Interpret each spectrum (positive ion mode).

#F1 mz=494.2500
351.1552 (1.00) <C17H23N2O6+>
180.1023 (0.31) <C10H14NO2+>
292.1162 (0.27)
352.1589 (0.23)
471.2284 (0.21)
291.1341 (0.20) <C15H19N2O4+>
70.0655 (0.17) <C4H8N+>
86.0966 (0.15) <C5H12N+>
251.1387 (0.15) <C13H19N2O3+>
334.1297 (0.13) <C17H20NO6+>
What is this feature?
Tentative composition C24H36N3O8+. Estimated probability 0.59. Retention 126 s.

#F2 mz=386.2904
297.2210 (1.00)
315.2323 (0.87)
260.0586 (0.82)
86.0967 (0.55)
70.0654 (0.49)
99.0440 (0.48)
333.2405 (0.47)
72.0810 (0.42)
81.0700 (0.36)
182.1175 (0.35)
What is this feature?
Fragments with one fitting formula: 86.0967 C5H12N+, 81.0700 C6H9+, 72.0810 C4H10N+, 70.0654 C4H8N+. Often a marker: 86.0967 (leucine or isoleucine immonium), 70.0654 (proline immonium); isomers are possible. Formula: undetermined. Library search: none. Retention 126 s.

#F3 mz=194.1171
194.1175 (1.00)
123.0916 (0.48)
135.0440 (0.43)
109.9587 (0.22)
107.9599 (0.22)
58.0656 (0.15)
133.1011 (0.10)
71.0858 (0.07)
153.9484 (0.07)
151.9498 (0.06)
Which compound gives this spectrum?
Ion formula C11H16NO2+; adduct and structure open. A better scan would help confirm this. Retention 127 s.

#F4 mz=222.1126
222.1127 (1.00) <C12H16NO3+ (precursor)>
149.0237 (0.37) <C8H5O3+ loss of C4H11N>
119.0492 (0.34) <C8H7O+>
58.0656 (0.33) <C3H8N+>
178.1227 (0.32) <C11H16NO+ loss of CO2>
163.0394 (0.26) <C9H7O3+ loss of C3H9N>
177.0412 (0.18)
163.0755 (0.18) <C10H11O2+ loss of C2H5NO>
199.9967 (0.15)
91.0543 (0.14) <C7H7+>
Annotation?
Ion C12H16NO3+, likely [M+H]+ of C12H15NO3; structure open. Estimated probability 0.77. Retention 129 s.

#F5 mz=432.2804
89.0598 (1.00) <C4H9O2+ (*CCOCCO)>
133.0859 (0.64)
177.1122 (0.17) <C8H17O4+ (*CCOCCOCCOCCO)>
415.2540 (0.14) <C18H39O10+ loss of NH3>
87.0442 (0.05) <C4H7O2+>
134.0893 (0.04)
90.0631 (0.04)
416.2571 (0.03)
221.1385 (0.03)
107.0702 (0.02)
Annotation?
[M+NH4]+ of C18H38O10, probably Nonaethylene glycol, OCCOCCOCCOCCOCCOCCOCCOCCOCCO. Likely class: Organooxygen compounds. Estimated probability 0.88. Retention 129 s.
Ranked candidates for C18H38O10 [M+NH4]+: Nonaethylene glycol, OCCOCCOCCOCCOCCOCCOCCOCCOCCO, p=0.88; other, p=0.12

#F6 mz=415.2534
89.0598 (1.00) <C4H9O2+ (*CCOCCO)>
133.0859 (0.58)
216.1233 (0.17)
177.1123 (0.11) <C8H17O4+ (*CCOCCOCCOCCO)>
86.0965 (0.10)
116.0708 (0.09)
70.0655 (0.09)
123.1169 (0.08) <C9H15+>
84.0808 (0.07)
136.0756 (0.06)
What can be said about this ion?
[M+H]+ of C18H38O10, probably Nonaethylene glycol, OCCOCCOCCOCCOCCOCCOCCOCCOCCO. Estimated probability 0.73. Retention 129 s.
Ranked candidates for C18H38O10 [M+H]+: Nonaethylene glycol, OCCOCCOCCOCCOCCOCCOCCOCCOCCO, p=0.73; other, p=0.27

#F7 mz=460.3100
89.0598 (1.00) <C4H9O2+>
133.0860 (0.79)
415.2540 (0.31) <C18H39O10+ loss of C2H7N>
177.1125 (0.26) <C8H17O4+>
460.3123 (0.12) <C20H46NO10+ (precursor)>
70.0656 (0.09)
86.0967 (0.09)
84.0809 (0.08)
416.2574 (0.08)
72.0812 (0.08)
Identity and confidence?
Tentatively PEG-10EO, CCOCCOCCOCCOCCOCCOCCOCCOCCOCCO (C20H42O10, [M+NH4]+). Estimated probability 0.53. Retention 129 s.
Ranked candidates for C20H42O10 [M+NH4]+: PEG-10EO, CCOCCOCCOCCOCCOCCOCCOCCOCCOCCO, p=0.53; other, p=0.47

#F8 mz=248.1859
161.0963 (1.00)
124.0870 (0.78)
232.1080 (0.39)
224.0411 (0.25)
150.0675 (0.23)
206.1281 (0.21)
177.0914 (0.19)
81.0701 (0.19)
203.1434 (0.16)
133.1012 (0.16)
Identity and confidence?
Formula: undetermined. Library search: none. Retention 130 s.

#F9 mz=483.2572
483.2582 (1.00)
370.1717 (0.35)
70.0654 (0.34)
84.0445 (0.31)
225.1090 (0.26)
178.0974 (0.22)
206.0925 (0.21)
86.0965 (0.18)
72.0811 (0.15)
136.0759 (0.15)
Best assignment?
Fragments with one fitting formula: 86.0965 C5H12N+, 84.0445 C4H6NO+, 72.0811 C4H10N+, 70.0654 C4H8N+. Often a marker: 86.0965 (leucine or isoleucine immonium), 84.0445 (glutamate or glutamine fragment), 70.0654 (proline immonium); isomers are possible. Formula: undetermined. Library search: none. Retention 130 s.

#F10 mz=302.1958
302.1959 (1.00) <C15H28NO5+ (precursor)>
112.0757 (0.43) <C6H10NO+>
140.0706 (0.39) <C7H10NO2+>
266.1750 (0.28) <C15H24NO3+ loss of 2 H2O>
184.1334 (0.14) <C10H18NO2+>
101.0599 (0.13) <C5H9O2+>
100.0757 (0.11) <C5H10NO+>
267.1775 (0.08)
144.1020 (0.07) <C7H14NO2+>
55.0548 (0.07) <C4H7+>
Best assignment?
Ion C15H28NO5+, likely [M+H]+ of C15H27NO5; structure open. Estimated probability 0.89. Retention 130 s.

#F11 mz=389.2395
86.0966 (1.00) <C5H12N+>
173.1287 (0.72) <C8H17N2O2+>
126.0914 (0.70) <C7H12NO+>
389.2388 (0.46) <C17H33N4O6+ (precursor)>
189.1239 (0.38) <C8H17N2O3+>
164.0705 (0.31) <C9H10NO2+>
72.0810 (0.30) <C4H10N+>
182.0811 (0.28) <C9H12NO3+>
170.1178 (0.28) <C9H16NO2+>
84.0811 (0.23) <C5H10N+>
Annotation?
Tentative composition C17H33N4O6+. Estimated probability 0.55. Retention 130 s.
Ranked candidates for C17H32N4O6 [M+H]+: CCC(C)C(NC(=O)C(N)CO)C(=O)NC(C(=O)NC(C)C(=O)O)C(C)C, p=0.19; other, p=0.81

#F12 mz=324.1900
181.0973 (1.00) <C9H13N2O2+>
166.0865 (0.23) <C9H12NO2+>
198.1127 (0.12) <C10H16NO3+>
163.0867 (0.11) <C9H11N2O+>
182.1009 (0.10)
126.0914 (0.10) <C7H12NO+>
86.0966 (0.06) <C5H12N+>
83.0858 (0.06) <C6H11+>
208.0600 (0.05)
138.0913 (0.05) <C8H12NO+>
Annotation?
Tentative composition C14H27N3NaO4+. A better scan would help confirm this. Estimated probability 0.64. Retention 130 s.

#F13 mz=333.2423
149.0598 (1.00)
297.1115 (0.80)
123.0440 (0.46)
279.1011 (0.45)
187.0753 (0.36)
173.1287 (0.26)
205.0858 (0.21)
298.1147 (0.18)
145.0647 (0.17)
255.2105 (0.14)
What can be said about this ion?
Ion C21H33O3+, likely [M+H]+ of C21H32O3; structure open. Some main peaks are unassigned, so the spectrum may be mixed. Retention 131 s.

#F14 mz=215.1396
154.1227 (1.00) <C9H16NO+ loss of CH3NO2>
172.1333 (0.44) <C9H18NO2+ loss of HNCO>
137.0961 (0.19) <C9H13O+ loss of CH6N2O2>
109.1013 (0.18) <C8H13+>
56.0500 (0.11) <C3H6N+>
155.1264 (0.11)
67.0546 (0.06) <C5H7+>
69.0703 (0.06) <C5H9+>
173.1366 (0.05)
95.0856 (0.04) <C7H11+>
Which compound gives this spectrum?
[M+H]+ of C10H18N2O3, probably Dethiobiotin, CC1NC(=O)NC1CCCCCC(=O)O. Estimated probability 0.78. Retention 132 s.
Ranked candidates for C10H18N2O3 [M+H]+: Dethiobiotin, CC1NC(=O)NC1CCCCCC(=O)O, p=0.78; other, p=0.22

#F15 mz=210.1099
210.1113 (1.00) <C9H17NNaO3+ (precursor)>
165.0912 (0.54)
147.1169 (0.47)
147.0806 (0.43)
137.0598 (0.39) <C8H9O2+ loss of CH8NNaO>
81.0702 (0.38) <C6H9+>
119.0856 (0.34) <C9H11+ loss of H6NNaO3>
193.1219 (0.33)
192.1013 (0.32)
95.0856 (0.32) <C7H11+>
Best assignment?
Tentative composition C9H17NNaO3+. This ion alone may not settle the call. Estimated probability 0.72. Retention 132 s.

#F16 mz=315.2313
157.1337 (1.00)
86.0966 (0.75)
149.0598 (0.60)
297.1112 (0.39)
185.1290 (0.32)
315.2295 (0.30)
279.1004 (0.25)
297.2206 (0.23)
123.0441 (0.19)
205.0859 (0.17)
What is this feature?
Neutral losses: H2O to 297.2206. Fragments with one fitting formula: 86.0966 C5H12N+. Often a marker: 86.0966 (leucine or isoleucine immonium); isomers are possible. Formula: undetermined. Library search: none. Retention 132 s.

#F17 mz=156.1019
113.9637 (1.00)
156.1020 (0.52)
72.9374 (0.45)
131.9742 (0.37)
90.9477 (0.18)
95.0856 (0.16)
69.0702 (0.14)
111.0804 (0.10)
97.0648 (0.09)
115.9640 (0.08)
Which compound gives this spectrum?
Ion formula C8H14NO2+; adduct and structure open. Some main peaks are unassigned, so the spectrum may be mixed. Retention 132 s.

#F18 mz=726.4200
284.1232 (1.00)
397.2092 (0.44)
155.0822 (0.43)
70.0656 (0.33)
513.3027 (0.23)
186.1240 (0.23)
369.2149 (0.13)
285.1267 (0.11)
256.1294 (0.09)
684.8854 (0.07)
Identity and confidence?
Fragments with one fitting formula: 70.0656 C4H8N+. Often a marker: 70.0656 (proline immonium); isomers are possible. Formula: undetermined. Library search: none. Retention 132 s.

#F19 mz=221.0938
221.0927 (1.00) <C11H13N2O3+ (precursor)>
161.0711 (0.45) <C9H9N2O+ loss of C2H4O2>
178.1225 (0.22)
58.0656 (0.17) <C3H8N+>
119.0490 (0.17) <C8H7O+>
163.0390 (0.13) <C9H7O3+ loss of C2H6N2>
87.0442 (0.10) <C4H7O2+>
178.0869 (0.06) <C10H12NO2+ loss of HNCO>
90.9768 (0.06)
91.0542 (0.06) <C7H7+>
Best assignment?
Ion C11H13N2O3+, likely [M+H]+ of C11H12N2O3; structure open. Estimated probability 0.81. Retention 132 s.

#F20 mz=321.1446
164.0708 (1.00) <C9H10NO2+>
182.0813 (0.87) <C9H12NO3+>
136.0758 (0.86) <C8H10NO+>
150.0551 (0.52) <C8H8NO2+>
122.0601 (0.41) <C7H8NO+>
232.1081 (0.19)
303.1690 (0.18)
86.0967 (0.14) <C5H12N+>
180.1021 (0.14) <C10H14NO2+>
168.0665 (0.13) <C8H10NO3+>
What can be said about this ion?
Tentative composition C16H21N2O5+. The call may need more than this one scan. Estimated probability 0.65. Retention 133 s.

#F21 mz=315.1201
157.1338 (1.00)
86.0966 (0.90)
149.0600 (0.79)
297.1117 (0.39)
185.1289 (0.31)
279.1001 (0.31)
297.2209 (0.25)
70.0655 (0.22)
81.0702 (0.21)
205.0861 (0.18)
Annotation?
Neutral losses: 2 H2O to 279.1001. Fragments with one fitting formula: 86.0966 C5H12N+, 81.0702 C6H9+, 70.0655 C4H8N+. Often a marker: 86.0966 (leucine or isoleucine immonium), 70.0655 (proline immonium); isomers are possible. Ranked ion formulas (unconfirmed): C13H19N2O7+ (76% of fragment height). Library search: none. Retention 133 s.

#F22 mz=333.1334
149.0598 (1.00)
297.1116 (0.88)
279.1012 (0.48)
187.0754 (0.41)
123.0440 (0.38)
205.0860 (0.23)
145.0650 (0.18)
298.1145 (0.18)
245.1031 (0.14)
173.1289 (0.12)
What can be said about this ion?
Neutral losses: 2 H2O to 297.1116, 3 H2O to 279.1012, C6H10O4 to 187.0754. Formula: undetermined. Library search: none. Retention 133 s.

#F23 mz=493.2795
493.2812 (1.00) <C28H37N4O4+ (precursor)>
265.0854 (0.43) <C17H13O3+>
155.1179 (0.37) <C8H15N2O+>
86.0967 (0.17) <C5H12N+>
251.0707 (0.16) <C16H11O3+>
70.0654 (0.15) <C4H8N+>
119.0488 (0.15) <C8H7O+>
84.0809 (0.14) <C5H10N+>
98.0965 (0.14) <C6H12N+>
112.1120 (0.14) <C7H14N+>
What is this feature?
[M+H]+ of C28H36N4O4; a weak lead is O=C1C2c3cc(ccc3OC2c2ccc(O)cc2)C2CC(O)=NCCCN1CCCCNCCCN2 or something close to it. Estimated probability 0.51. Retention 134 s.
Ranked candidates for C28H36N4O4 [M+H]+: O=C1C2c3cc(ccc3OC2c2ccc(O)cc2)C2CC(O)=NCCCN1CCCCNCCCN2, p=0.35; O=C1CC2NCCCNCCCCN(CCCN1)C(=O)C=Cc1ccc(O)c(c1)Oc1ccc2cc1, p=0.12; O=C1CC2NCCCNCCCCN(CCCN1)C(=O)C1c3c(cccc32)OC1c1ccc(O)cc1, p=0.11; O=C1CC2NCCCCNCCCN(CCCN1)C(=O)C1c3cc2ccc3OC1c1ccc(O)cc1, p=0.06; other, p=0.36

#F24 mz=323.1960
166.0863 (1.00) <C9H12NO2+>
198.1124 (0.58) <C10H16NO3+>
138.0913 (0.34) <C8H12NO+>
323.1952 (0.29) <C17H27N2O4+ (precursor)>
126.0913 (0.13) <C7H12NO+>
167.0901 (0.12)
150.0548 (0.11) <C8H8NO2+>
83.0857 (0.11) <C6H11+>
199.1158 (0.08)
200.1284 (0.07) <C10H18NO3+>
Which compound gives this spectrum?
Tentative composition C17H27N2O4+. The call may need more than this one scan. Estimated probability 0.60. Retention 134 s.

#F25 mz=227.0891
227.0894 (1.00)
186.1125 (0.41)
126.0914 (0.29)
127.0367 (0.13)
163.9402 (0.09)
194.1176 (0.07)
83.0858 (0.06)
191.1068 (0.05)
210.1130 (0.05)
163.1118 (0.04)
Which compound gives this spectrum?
Tentative composition C9H16NaO5+. Retention 135 s.

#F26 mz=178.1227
178.1228 (1.00) <C11H16NO+ (precursor)>
119.0493 (0.41) <C8H7O+ loss of C3H9N>
58.0657 (0.17) <C3H8N+>
91.0543 (0.11) <C7H7+ loss of C4H9NO>
128.9509 (0.06)
123.0916 (0.05)
146.9614 (0.05)
120.0526 (0.04)
149.0235 (0.04)
155.9752 (0.03)
Annotation?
Tentatively trimethyl(phenacyl)azanium, C[N+](C)(C)CC(=O)c1ccccc1 (C11H16NO, [M]+). Estimated probability 0.61. Retention 135 s.
Ranked candidates for C11H16NO [M]+: trimethyl(phenacyl)azanium, C[N+](C)(C)CC(=O)c1ccccc1, p=0.61; other, p=0.39

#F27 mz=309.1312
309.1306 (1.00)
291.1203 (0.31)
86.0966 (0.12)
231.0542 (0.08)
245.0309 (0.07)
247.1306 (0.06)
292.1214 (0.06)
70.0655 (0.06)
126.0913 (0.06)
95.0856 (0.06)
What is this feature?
Neutral losses: H2O to 291.1203. Fragments with one fitting formula: 95.0856 C7H11+, 86.0966 C5H12N+, 70.0655 C4H8N+. Often a marker: 86.0966 (leucine or isoleucine immonium), 70.0655 (proline immonium); isomers are possible. Formula: undetermined. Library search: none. Retention 136 s.

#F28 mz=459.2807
89.0598 (1.00) <C4H9O2+ (*CCOCCO)>
133.0860 (0.56)
177.1123 (0.11) <C8H17O4+ (*CCOCCOCCOCCO)>
87.0442 (0.08) <C4H7O2+>
86.0966 (0.08)
72.0811 (0.05)
134.0894 (0.05)
90.0632 (0.04)
116.0708 (0.04)
84.0809 (0.04)
Which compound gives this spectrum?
[M+H]+ of C20H42O11, probably decaethylene glycol, OCCOCCOCCOCCOCCOCCOCCOCCOCCOCCO. Estimated probability 0.90. Retention 136 s.
Ranked candidates for C20H42O11 [M+H]+: decaethylene glycol, OCCOCCOCCOCCOCCOCCOCCOCCOCCOCCO, p=0.90; other, p=0.10

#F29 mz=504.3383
182.0813 (1.00) <C9H12NO3+>
89.0599 (0.69) <C4H9O2+>
133.0860 (0.54)
362.1244 (0.46)
153.0548 (0.45) <C8H9O3+>
126.0915 (0.23)
164.0709 (0.20) <C9H10NO2+>
177.1129 (0.18) <C8H17O4+>
86.0965 (0.15)
181.0497 (0.13) <C9H9O4+>
Annotation?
Ion formula C22H50NO11+; adduct and structure open. A better scan would help confirm this. Estimated probability 0.95. Retention 136 s.

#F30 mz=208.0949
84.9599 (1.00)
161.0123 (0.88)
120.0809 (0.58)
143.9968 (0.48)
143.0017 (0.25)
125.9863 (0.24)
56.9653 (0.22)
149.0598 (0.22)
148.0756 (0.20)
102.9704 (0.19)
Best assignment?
Ion formula C11H14NO3+; adduct and structure open. A better scan would help confirm this. Some main peaks are unassigned, so the spectrum may be mixed. Retention 136 s.

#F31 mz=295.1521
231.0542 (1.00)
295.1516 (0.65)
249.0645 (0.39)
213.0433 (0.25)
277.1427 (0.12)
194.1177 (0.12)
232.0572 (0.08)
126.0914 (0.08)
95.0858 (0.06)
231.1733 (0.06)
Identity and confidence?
Tentative composition C14H24NaO5+. This ion alone may not settle the call. Some main peaks are unassigned, so the spectrum may be mixed. Retention 137 s.

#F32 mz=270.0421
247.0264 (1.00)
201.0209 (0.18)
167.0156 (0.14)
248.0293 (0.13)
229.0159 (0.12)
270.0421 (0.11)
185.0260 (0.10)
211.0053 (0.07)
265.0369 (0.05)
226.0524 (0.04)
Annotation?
Reads as iron adduct ion (FeC10H16NO4+). Estimated probability 0.66. Retention 137 s.

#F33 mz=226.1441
194.1176 (1.00) <C11H16NO2+ loss of CH4O>
126.0914 (0.27) <C7H12NO+>
166.1228 (0.17) <C10H16NO+ loss of C2H4O2>
138.1277 (0.14) <C9H16N+ loss of C3H4O3>
195.1210 (0.14)
83.0857 (0.11) <C6H11+>
124.1122 (0.10) <C8H14N+>
55.0548 (0.09) <C4H7+>
152.1071 (0.09) <C9H14NO+ loss of C3H6O2>
97.1013 (0.08) <C7H13+>
What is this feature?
Ion C12H20NO3+, likely [M+H]+ of C12H19NO3; structure open. Estimated probability 0.87. Retention 137 s.

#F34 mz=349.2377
349.2379 (1.00) <C21H33O4+ (precursor)>
331.2265 (0.86) <C21H31O3+ loss of H2O>
313.2153 (0.35) <C21H29O2+ loss of 2 H2O>
147.1169 (0.25) <C11H15+>
295.2051 (0.23) <C21H27O+ loss of 3 H2O>
332.2296 (0.21)
175.1118 (0.20) <C12H15O+>
95.0856 (0.19) <C7H11+>
105.0699 (0.18) <C8H9+>
81.0701 (0.16) <C6H9+>
What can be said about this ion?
[M+H]+ of C21H32O4; a weak lead is Alfadolone, CC12CC(=O)C3C(CCC4CC(O)CCC43C)C1CCC2C(=O)CO or something close to it. Estimated probability 0.68. Retention 138 s.
Ranked candidates for C21H32O4 [M+H]+: Alfadolone, CC12CC(=O)C3C(CCC4CC(O)CCC43C)C1CCC2C(=O)CO, p=0.47; CC(=O)C1(O)CCC2C3CCC4CC(O)CCC4(C)C3C(=O)CC21C, p=0.20; CC(=O)C1CCC2C3CCC4CC(O)C(O)CC4(C)C3C(=O)CC12C, p=0.07; other, p=0.26

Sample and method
Species: Rattus norvegicus
Acquired on: Q Exactive
Sample: material: feces
Study: ONR RatStudy
